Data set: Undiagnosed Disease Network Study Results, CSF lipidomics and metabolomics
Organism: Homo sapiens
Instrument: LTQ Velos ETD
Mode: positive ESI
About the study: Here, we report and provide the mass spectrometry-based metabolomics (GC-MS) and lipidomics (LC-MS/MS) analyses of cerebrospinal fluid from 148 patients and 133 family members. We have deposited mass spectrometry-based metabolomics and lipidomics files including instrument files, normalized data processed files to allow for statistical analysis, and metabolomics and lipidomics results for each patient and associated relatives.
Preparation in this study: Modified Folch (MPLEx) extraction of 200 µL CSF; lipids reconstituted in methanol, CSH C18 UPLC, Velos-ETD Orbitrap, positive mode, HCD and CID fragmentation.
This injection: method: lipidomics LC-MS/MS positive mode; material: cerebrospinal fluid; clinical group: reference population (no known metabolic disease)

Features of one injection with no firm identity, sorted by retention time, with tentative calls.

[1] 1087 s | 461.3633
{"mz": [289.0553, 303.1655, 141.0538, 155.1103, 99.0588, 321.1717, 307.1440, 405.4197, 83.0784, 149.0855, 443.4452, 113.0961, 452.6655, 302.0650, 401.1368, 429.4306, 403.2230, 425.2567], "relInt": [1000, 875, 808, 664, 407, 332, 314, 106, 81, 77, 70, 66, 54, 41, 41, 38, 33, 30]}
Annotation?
The ion is C29H49O4+. This scan alone may not settle the call. Much of the strong signal is not assigned to this ion.

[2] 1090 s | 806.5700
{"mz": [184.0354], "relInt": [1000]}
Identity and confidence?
Ion formula probably C46H81NO8P+. This scan alone may not settle the call.

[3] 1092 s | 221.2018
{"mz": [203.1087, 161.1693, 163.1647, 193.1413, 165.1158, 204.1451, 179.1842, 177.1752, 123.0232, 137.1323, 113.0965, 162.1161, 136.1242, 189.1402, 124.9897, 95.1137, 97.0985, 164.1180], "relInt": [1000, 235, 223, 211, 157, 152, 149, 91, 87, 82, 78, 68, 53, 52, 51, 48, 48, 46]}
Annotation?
Small ions: 137.1323 C10H17+.

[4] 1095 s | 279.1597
{"mz": [205.0868, 149.0287, 261.2061, 167.1525], "relInt": [1000, 220, 100, 61], "annotation": ["C12H13O3+ (loss of C4H10O)", "", "", ""]}
What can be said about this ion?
[M+H]+ of C16H22O4; a weak lead is Dibutyl phthalate, CCCCOC(=O)c1ccccc1C(=O)OCCCC or something close to it. Likely class: Benzene and substituted derivatives.
Possible structures for C16H22O4 [M+H]+ (probability): Dibutyl phthalate, CCCCOC(=O)c1ccccc1C(=O)OCCCC (65%) | not listed (35%)

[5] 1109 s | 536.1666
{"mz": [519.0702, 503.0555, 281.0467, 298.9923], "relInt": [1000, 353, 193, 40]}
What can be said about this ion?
Likely siloxane background ion. This scan alone may not settle the call.

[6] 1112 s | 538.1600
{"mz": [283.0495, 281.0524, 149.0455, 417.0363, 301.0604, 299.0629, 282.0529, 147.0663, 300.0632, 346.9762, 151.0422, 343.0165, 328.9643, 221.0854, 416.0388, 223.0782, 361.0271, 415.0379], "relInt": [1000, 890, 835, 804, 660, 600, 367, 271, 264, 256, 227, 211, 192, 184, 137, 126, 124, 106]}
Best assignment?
Small ions: 149.0455 C6H5N4O+, 147.0663 C7H7N4+.

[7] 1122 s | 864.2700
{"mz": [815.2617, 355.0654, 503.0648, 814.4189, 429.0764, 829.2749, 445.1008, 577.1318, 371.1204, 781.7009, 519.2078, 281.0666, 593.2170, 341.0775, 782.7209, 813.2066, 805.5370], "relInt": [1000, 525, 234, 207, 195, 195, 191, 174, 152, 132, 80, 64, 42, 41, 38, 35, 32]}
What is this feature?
Likely siloxane background ion. This scan alone may not settle the call.

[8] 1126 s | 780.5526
{"mz": [597.4881, 146.9824, 575.5060, 721.4813, 780.5556, 465.2397], "relInt": [1000, 901, 484, 291, 104, 65], "annotation": ["C39H65O4+", "C2H5NaO4P+", "", "", "precursor", ""]}
What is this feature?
Likely formula C42H80NO8P ([M+Na]+, ion C42H80NNaO8P+). Likely class: Glycerophospholipids.

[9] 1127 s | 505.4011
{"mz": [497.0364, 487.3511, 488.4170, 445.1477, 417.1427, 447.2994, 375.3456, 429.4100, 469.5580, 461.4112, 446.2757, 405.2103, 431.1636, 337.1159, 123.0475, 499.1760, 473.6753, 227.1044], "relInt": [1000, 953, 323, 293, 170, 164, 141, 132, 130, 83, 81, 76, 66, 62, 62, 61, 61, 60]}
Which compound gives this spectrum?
Ion formula probably C30H53N2O4+. This scan alone may not settle the call.

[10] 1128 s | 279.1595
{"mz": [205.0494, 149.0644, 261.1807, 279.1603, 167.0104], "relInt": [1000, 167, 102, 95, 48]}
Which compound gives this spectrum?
The ion is C16H23O4+. This scan alone may not settle the call. Much of the strong signal is not assigned to this ion.

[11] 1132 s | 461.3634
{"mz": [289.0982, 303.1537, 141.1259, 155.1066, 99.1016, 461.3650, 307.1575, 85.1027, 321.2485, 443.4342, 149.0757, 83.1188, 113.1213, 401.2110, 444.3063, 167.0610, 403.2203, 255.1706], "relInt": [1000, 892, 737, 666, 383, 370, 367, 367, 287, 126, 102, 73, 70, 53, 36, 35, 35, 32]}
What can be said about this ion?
The ion is C29H49O4+. This scan alone may not settle the call. Much of the strong signal is not assigned to this ion.

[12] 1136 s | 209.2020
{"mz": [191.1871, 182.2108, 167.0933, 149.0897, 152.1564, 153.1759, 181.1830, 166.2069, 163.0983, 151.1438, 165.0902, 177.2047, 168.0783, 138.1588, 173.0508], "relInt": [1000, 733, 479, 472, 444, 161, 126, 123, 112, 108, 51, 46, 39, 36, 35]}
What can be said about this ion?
Ion formula probably C13H25N2+. This scan alone may not settle the call.

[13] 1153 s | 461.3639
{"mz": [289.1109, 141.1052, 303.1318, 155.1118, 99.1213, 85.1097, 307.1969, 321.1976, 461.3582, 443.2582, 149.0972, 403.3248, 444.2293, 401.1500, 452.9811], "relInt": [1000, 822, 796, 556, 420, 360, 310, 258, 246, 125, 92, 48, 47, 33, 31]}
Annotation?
The ion is C29H49O4+. This scan alone may not settle the call. Much of the strong signal is not assigned to this ion.

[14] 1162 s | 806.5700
{"mz": [623.5023, 747.4962, 146.9823, 601.5212, 806.5693, 491.2546], "relInt": [1000, 454, 432, 260, 224, 32], "annotation": ["", "C41H73NaO8P+ (loss of C3H9N)", "C2H5NaO4P+", "C39H69O4+", "precursor", ""]}
What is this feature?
Ion formula probably C44H82NNaO8P+. Likely class: Glycerophospholipids. This scan alone may not settle the call.

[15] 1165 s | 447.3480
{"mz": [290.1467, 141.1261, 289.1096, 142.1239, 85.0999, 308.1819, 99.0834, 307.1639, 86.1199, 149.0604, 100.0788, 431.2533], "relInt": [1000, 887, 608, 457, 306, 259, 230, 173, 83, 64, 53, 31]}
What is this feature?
Ion formula probably C28H47O4+. Much of the strong signal is not assigned to this ion.

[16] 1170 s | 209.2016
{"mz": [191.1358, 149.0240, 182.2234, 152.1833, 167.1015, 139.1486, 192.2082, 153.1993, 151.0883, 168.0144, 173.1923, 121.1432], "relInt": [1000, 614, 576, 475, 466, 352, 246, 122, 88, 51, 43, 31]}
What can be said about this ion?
The ion is C13H25N2+. This scan alone may not settle the call.

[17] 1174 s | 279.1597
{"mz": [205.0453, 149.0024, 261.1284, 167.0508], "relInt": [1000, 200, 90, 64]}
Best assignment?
The ion is C16H23O4+. This scan alone may not settle the call. Much of the strong signal is not assigned to this ion.

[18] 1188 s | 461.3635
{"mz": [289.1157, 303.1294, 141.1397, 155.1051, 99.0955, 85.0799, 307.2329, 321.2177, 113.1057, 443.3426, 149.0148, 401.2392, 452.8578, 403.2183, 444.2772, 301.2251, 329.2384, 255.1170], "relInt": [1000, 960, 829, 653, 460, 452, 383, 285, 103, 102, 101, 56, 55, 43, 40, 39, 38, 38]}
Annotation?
The ion is C29H49O4+. This scan alone may not settle the call. Much of the strong signal is not assigned to this ion.

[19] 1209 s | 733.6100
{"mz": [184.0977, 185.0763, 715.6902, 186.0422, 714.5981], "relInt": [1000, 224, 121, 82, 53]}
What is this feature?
Ion formula probably C42H86O7P+. This scan alone may not settle the call. Much of the strong signal is not assigned to this ion.

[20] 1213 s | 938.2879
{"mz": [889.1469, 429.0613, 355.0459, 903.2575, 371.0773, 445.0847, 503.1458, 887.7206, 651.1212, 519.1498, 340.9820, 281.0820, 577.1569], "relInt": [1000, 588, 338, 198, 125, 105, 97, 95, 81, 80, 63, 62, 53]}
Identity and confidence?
Likely siloxane background ion. This scan alone may not settle the call.

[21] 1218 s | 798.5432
{"mz": [162.9563, 184.0741, 739.4683, 577.5212, 798.5338, 518.2927], "relInt": [1000, 629, 472, 216, 151, 39], "annotation": ["C2H5KO4P+", "", "C39H73KO8P+ (loss of C3H9N)", "C37H69O4+", "precursor", ""]}
What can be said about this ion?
Likely formula C42H82NO8P ([M+K]+, ion C42H82KNO8P+). Likely class: Glycerophospholipids.

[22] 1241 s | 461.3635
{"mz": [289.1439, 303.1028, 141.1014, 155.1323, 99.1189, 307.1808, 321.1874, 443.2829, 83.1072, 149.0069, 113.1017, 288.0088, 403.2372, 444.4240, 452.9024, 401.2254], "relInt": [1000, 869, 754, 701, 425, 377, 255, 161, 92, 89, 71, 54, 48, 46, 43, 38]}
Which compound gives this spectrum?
The ion is C29H49O4+. This scan alone may not settle the call. Much of the strong signal is not assigned to this ion.

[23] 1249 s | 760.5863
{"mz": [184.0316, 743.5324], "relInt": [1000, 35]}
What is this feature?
Likely formula C42H82NO8P ([M+H]+, ion C42H83NO8P+). Likely class: Glycerophospholipids.

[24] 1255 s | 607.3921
{"mz": [495.2679, 551.3306, 439.2054], "relInt": [1000, 272, 248], "annotation": ["C30H40O4P+", "C34H48O4P+ (loss of C4H8)", ""]}
What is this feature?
Likely formula C38H55O4P ([M+H]+, ion C38H56O4P+). Likely class: Organic phosphoric acids and derivatives.
Possible structures for C38H55O4P [M+H]+ (probability): CC(C)(C)c1ccc(OP(=O)(Oc2ccc(C(C)(C)C)cc2C(C)(C)C)Oc2ccc(C(C)(C)C)cc2C(C)(C)C)cc1 (in silico) (16%) | (2-tert-butylphenyl) bis(2,4-ditert-butylphenyl) phosphate, CC(C)(C)c1ccc(OP(=O)(Oc2ccccc2C(C)(C)C)Oc2ccc(C(C)(C)C)cc2C(C)(C)C)c(C(C)(C)C)c1 (4%) | not listed (80%)

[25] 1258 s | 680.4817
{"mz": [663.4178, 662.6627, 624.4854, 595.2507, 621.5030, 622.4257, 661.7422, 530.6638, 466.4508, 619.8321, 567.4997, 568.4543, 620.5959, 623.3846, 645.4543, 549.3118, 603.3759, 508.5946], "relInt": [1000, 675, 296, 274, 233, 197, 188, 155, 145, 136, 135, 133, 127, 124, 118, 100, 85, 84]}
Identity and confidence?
Ion formula probably C42H67NO4P+. Another ion of the same compound would help confirm this.
